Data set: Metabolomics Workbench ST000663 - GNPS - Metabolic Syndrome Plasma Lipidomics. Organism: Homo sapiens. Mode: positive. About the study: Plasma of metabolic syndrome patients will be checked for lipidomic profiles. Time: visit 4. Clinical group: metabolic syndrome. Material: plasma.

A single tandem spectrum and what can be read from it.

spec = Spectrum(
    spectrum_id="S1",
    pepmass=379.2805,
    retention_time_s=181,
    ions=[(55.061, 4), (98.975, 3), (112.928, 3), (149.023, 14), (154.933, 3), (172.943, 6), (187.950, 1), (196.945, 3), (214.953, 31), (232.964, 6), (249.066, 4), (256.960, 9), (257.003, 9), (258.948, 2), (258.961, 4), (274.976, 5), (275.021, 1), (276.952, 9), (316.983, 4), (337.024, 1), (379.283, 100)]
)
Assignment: Ion formula C21H40NaO4+; adduct and structure open. Another ion of the same compound would help confirm this.
